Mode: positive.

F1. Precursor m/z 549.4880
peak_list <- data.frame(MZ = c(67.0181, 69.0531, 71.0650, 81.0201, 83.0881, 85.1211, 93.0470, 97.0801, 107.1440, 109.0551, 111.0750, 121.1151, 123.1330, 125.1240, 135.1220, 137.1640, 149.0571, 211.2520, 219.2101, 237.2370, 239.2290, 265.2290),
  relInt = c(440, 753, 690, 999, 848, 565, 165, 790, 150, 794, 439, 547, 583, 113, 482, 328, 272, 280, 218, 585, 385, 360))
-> Composition C35H65O4+; not identified further. This scan alone may not settle the call. Observed at 40.3 min.

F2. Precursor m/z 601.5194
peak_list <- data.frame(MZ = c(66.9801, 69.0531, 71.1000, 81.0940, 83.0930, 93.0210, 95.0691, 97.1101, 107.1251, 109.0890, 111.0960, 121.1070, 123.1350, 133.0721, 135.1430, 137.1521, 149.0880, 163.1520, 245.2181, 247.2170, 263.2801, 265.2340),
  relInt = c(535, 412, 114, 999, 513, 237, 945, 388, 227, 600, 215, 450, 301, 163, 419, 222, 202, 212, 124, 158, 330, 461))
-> Best ion formula, uncertain: C39H69O4+. This scan alone may not settle the call. Observed at 40.4 min.

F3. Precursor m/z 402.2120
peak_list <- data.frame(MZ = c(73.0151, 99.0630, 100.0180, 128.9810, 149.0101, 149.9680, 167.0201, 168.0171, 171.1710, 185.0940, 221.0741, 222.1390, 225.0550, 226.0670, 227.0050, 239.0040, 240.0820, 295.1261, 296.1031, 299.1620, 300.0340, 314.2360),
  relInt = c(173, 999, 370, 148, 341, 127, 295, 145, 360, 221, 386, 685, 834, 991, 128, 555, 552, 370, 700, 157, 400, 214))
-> Likely siloxane background ion. This scan alone may not settle the call. (p = 0.93). Observed at 40.3 min.

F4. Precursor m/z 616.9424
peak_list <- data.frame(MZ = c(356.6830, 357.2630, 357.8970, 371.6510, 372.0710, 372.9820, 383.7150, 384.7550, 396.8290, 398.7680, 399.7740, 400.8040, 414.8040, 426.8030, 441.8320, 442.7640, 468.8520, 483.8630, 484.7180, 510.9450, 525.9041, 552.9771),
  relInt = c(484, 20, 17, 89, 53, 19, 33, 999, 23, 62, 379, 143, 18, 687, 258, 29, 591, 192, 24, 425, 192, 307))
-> Likely inorganic or metal-containing ion. (p = 0.65). Observed at 40.3 min.

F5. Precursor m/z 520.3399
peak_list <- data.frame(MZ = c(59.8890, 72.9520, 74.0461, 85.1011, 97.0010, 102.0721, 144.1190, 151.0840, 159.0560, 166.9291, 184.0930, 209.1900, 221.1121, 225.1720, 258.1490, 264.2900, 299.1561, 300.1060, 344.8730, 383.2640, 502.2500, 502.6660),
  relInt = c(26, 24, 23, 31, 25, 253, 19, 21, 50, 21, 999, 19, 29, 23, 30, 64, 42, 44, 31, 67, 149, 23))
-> Composition C26H51NO7P+; not identified further. This scan alone may not settle the call. Observed at 40.3 min.

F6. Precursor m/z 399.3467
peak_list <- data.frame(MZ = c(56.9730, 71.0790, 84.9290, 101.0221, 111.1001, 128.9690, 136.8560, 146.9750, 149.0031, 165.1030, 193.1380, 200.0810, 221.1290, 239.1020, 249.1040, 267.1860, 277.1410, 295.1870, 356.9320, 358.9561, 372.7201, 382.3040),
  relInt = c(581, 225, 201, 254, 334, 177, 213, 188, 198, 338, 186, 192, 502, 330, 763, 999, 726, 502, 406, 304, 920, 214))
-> Best ion formula, uncertain: C24H47O4+. Much of the strong signal is not assigned to this ion. Observed at 40.3 min.

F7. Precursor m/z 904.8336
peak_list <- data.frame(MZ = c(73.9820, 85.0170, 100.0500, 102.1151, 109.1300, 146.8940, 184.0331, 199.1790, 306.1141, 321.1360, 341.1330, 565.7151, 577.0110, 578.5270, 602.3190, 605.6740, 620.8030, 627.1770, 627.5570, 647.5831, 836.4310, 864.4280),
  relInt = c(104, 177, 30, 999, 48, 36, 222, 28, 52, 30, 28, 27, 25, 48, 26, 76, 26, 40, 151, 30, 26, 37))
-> Best ion formula, uncertain: C57H110NO6+. Observed at 40.3 min.

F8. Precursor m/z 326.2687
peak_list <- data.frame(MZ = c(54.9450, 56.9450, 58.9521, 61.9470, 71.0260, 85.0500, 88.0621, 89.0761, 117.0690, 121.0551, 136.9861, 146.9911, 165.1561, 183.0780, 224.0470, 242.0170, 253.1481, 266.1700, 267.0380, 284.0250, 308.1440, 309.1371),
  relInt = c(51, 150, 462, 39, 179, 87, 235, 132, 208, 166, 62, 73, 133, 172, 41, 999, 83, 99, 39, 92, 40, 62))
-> Best ion formula, uncertain: C19H36NO3+. Much of the strong signal is not assigned to this ion. Observed at 40.3 min.

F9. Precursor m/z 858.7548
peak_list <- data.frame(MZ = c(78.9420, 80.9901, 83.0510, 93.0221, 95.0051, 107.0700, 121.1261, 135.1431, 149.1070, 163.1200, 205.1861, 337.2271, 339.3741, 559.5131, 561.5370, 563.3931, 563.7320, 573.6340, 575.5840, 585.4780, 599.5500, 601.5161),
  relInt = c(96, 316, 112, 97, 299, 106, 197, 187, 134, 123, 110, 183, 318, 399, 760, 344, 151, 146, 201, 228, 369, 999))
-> Best ion formula, uncertain: C54H100NO6+. Observed at 40.4 min.

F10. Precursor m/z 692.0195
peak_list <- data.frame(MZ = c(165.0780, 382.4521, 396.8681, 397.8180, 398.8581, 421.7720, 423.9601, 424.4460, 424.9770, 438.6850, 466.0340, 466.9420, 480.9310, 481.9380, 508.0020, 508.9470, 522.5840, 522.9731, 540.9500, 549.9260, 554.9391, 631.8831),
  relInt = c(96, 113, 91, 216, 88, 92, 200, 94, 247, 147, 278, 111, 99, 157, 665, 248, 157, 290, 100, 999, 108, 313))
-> Likely inorganic or metal-containing ion. (p = 0.65). Observed at 40.4 min.

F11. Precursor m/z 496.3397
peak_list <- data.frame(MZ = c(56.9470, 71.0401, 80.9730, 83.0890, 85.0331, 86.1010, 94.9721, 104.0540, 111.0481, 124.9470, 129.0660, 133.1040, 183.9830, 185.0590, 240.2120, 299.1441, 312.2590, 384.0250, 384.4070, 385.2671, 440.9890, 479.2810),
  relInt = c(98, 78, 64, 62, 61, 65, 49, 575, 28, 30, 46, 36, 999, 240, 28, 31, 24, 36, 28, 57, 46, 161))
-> Best ion formula, uncertain: C24H51NO7P+. Much of the strong signal is not assigned to this ion. Observed at 40.3 min.

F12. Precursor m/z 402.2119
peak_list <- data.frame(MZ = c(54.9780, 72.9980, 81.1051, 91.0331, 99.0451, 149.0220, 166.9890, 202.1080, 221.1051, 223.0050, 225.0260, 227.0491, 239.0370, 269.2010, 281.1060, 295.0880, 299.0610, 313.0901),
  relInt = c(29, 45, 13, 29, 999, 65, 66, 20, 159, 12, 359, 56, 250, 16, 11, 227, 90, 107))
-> Likely siloxane background ion. This scan alone may not settle the call. (p = 0.93). Observed at 40.3 min.

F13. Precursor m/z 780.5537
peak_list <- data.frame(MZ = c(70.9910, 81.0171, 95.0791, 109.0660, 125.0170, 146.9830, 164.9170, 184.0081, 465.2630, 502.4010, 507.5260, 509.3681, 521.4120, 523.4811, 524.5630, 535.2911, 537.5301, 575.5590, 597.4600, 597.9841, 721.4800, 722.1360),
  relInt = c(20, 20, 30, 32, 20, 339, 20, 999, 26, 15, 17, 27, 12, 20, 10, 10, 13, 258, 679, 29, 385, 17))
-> Best ion formula, uncertain: C44H79NO8P+. This scan alone may not settle the call. Observed at 40.4 min.

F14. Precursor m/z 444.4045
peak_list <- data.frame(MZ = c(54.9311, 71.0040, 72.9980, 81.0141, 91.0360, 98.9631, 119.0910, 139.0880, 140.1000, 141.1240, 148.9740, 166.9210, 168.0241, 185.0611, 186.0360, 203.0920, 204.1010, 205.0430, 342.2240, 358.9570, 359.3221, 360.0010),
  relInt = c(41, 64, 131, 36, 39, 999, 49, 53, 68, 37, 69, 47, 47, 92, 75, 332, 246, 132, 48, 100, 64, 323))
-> Best ion formula, uncertain: C26H54NO4+. Much of the strong signal is not assigned to this ion. Observed at 40.3 min.

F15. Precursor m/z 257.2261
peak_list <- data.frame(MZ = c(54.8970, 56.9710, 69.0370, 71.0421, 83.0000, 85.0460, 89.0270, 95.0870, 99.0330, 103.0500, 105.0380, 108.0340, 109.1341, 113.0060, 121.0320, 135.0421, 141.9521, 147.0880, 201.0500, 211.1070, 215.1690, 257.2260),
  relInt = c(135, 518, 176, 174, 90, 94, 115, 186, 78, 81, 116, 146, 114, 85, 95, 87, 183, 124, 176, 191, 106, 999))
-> No formula scored well. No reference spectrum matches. Observed at 40.3 min.

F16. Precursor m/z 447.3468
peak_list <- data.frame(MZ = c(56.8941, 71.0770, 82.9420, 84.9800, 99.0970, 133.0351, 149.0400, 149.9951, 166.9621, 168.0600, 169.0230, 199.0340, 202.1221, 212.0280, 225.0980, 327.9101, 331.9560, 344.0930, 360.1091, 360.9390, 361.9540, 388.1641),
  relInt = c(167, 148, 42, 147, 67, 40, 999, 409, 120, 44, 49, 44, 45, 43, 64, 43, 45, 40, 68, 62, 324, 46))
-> Best ion formula, uncertain: C28H47O4+. Observed at 40.4 min.

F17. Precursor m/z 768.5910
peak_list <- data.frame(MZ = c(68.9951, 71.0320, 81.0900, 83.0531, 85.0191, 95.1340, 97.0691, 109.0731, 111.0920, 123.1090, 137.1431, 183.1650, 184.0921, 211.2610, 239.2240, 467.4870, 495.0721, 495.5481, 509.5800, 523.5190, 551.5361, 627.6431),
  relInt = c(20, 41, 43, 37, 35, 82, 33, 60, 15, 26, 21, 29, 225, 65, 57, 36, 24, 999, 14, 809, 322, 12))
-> A weak lead: PC 36:2, C44H84NO8P, [M+H-H2O]+. Observed at 40.3 min.

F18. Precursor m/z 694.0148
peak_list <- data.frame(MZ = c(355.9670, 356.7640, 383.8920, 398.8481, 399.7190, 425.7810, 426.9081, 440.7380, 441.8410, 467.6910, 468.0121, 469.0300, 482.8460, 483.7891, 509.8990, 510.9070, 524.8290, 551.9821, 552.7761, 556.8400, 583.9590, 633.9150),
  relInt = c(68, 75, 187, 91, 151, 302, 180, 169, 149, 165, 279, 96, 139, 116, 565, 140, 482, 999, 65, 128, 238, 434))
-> Likely inorganic or metal-containing ion. (p = 0.65). Observed at 40.3 min.

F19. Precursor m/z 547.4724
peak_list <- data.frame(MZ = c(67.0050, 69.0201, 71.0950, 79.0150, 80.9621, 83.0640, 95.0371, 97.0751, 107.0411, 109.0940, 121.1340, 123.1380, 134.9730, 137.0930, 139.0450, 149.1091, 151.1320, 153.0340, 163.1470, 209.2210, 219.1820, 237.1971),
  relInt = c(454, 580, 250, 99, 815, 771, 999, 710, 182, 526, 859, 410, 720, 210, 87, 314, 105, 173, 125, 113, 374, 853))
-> Composition C35H63O4+; not identified further. This scan alone may not settle the call. Observed at 40.3 min.

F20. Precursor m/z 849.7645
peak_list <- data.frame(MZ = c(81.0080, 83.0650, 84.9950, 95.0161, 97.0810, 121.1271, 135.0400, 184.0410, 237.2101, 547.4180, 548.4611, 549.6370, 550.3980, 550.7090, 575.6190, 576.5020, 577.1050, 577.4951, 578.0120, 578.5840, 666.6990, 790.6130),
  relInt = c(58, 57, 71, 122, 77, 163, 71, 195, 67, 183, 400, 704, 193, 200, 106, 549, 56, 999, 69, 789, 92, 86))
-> Best ion formula, uncertain: C52H101N2O6+. Another ion of the same compound would help confirm this. Observed at 40.3 min.

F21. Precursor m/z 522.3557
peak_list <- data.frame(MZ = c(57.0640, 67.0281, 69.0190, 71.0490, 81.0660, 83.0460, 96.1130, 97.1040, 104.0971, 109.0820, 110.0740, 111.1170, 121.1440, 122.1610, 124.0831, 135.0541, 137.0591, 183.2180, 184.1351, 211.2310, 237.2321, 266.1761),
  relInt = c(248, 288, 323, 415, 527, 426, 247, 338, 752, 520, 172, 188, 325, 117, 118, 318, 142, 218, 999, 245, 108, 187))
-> No formula scored well. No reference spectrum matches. Observed at 40.3 min.

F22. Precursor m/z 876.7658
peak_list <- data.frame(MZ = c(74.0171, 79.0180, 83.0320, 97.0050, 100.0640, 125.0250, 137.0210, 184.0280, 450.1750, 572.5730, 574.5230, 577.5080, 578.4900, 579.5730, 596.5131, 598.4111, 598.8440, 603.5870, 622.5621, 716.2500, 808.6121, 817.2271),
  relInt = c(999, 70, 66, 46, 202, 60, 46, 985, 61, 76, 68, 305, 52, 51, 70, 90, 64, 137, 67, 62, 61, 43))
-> Best ion formula, uncertain: C54H102NO7+. Another ion of the same compound would help confirm this. Much of the strong signal is not assigned to this ion. Observed at 40.3 min.

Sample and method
Species: Homo sapiens
Acquired on: Orbitrap Eclipse
Sample: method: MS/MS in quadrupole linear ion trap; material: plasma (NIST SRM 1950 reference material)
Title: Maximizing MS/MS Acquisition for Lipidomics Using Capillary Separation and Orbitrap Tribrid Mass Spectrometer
